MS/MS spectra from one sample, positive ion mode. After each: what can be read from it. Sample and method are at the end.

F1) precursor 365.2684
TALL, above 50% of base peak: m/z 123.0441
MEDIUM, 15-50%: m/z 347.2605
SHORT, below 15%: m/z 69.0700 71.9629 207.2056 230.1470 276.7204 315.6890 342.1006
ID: Ion formula C22H37O4+; adduct and structure open. This scan alone may not settle the call. Confidence 0.95. Observed at 6.6 min.
Annotated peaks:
123.0441 C7H7O2+
69.0700 C5H9+

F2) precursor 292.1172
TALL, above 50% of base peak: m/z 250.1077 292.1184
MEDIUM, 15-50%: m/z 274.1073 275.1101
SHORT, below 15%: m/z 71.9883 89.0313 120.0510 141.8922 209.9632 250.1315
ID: Ion formula C15H18NO5+; adduct and structure open. This scan alone may not settle the call. Confidence 0.91. Observed at 2.8 min.
Annotated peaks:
292.1184 C15H18NO5+ (precursor)
274.1073 C15H16NO4+ loss of H2O
250.1077 C13H16NO4+ loss of C2H2O

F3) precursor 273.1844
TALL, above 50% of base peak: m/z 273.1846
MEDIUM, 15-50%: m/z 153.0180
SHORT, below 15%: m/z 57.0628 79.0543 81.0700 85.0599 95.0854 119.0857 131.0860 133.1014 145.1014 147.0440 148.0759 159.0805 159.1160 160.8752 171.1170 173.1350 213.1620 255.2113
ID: Tentative composition C18H25O2+. Confidence 0.81. Observed at 4.1 min.
Annotated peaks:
273.1846 C18H25O2+ (precursor)
171.1170 C13H15+
159.1160 C12H15+
159.0805 C11H11O+
147.0440 C9H7O2+
145.1014 C11H13+
133.1014 C10H13+
131.0860 C10H11+
119.0857 C9H11+
95.0854 C7H11+
81.0700 C6H9+
79.0543 C6H7+

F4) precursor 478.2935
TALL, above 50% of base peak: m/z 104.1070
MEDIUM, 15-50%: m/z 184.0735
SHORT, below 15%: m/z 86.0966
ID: Likely formula C23H44NO7P ([M+H]+, ion C23H45NO7P+). Confidence 0.85. Observed at 4.2 min.
Annotated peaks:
184.0735 C5H15NO4P+
104.1070 C5H14NO+
86.0966 C5H12N+

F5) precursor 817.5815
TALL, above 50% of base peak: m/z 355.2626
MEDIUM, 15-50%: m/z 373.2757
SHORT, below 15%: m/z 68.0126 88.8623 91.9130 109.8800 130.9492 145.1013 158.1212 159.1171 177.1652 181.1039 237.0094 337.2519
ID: Tentatively Muricholic acid, CC(CCC(=O)O)C1CCC2C3C(O)C(O)C4CC(O)CCC4(C)C3CCC12C (C24H40O5, [2M+H]+). Another ion of the same compound would help confirm this. Confidence 0.66. Observed at 4.5 min.
Annotated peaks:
355.2626 C24H35O2+
337.2519 C24H33O+
159.1171 C12H15+
145.1013 C11H13+

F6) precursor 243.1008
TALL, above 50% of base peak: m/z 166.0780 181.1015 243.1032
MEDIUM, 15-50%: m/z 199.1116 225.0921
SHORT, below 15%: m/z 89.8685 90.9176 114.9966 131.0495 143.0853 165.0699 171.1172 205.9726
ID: Losses from the precursor: CO2 to 199.1116. Small ions: 171.1172 C13H15+, 143.0853 C11H11+. Observed at 3.5 min.

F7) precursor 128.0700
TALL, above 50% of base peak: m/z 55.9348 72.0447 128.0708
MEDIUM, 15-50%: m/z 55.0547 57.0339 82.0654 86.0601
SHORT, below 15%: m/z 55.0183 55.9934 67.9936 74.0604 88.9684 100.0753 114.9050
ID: Losses from the precursor: CO to 100.0753, C2H2O to 86.0601, CH2O2 to 82.0654. Small ions: 86.0601 C4H8NO+, 82.0654 C5H8N+, 74.0604 C3H8NO+, 72.0447 C3H6NO+, 57.0339 C3H5O+, 55.0547 C4H7+, 55.0183 C3H3O+. Observed at 3.0 min.

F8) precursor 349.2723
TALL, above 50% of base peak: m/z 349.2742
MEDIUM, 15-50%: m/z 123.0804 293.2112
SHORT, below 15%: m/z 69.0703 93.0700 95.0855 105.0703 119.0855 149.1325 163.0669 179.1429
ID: Losses from the precursor: C4H8 to 293.2112. Formula candidates: C22H37O3+ 0.54. Under C22H37O3+: assigned ions: 293.2112 C18H29O3+, 179.1429 C12H19O+, 149.1325 C11H17+, 123.0804 C8H11O+, 119.0855 C9H11+, 105.0703 C8H9+, 95.0855 C7H11+, 93.0700 C7H9+, 69.0703 C5H9+. Observed at 5.4 min.

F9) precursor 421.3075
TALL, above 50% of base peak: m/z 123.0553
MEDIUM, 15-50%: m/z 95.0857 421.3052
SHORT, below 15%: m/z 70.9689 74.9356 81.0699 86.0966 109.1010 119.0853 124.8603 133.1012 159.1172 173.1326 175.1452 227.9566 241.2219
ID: Tentative composition C29H41O2+. This scan alone may not settle the call. Much of the strong signal is not assigned to this ion. Observed at 4.7 min.

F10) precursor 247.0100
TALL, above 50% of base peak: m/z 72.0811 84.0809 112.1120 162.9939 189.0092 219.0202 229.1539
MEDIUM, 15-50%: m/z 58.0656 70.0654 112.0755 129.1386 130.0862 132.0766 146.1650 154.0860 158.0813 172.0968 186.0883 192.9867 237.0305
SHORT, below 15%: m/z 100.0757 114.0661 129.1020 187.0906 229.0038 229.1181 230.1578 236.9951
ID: No confident match or formula. Observed at 0.3 min.

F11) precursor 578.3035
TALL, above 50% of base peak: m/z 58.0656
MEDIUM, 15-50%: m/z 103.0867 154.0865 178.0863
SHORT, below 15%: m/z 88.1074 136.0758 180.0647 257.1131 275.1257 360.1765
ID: Small ions: 154.0865 C8H12NO2+, 136.0758 C8H10NO+, 103.0867 C4H11N2O+, 58.0656 C3H8N+. Observed at 0.5 min.

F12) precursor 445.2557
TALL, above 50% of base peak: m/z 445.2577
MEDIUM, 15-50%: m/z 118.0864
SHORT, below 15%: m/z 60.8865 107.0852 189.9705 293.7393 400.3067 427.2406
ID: Tentative composition C24H38NaO6+. Observed at 4.5 min.

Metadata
Organism or sample type: Mus musculus
Instrument: Q Exactive
Material: feces
Time: day -1
Latitude and longitude as deposited: 40.10 N, 107.25 W
Treatment: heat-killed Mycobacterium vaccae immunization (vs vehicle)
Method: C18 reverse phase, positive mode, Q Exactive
Setting: normal light:dark cycle
Social defeat: SHC
Strain: C57BL/6N
Project: ONR Primary - Stool
Repository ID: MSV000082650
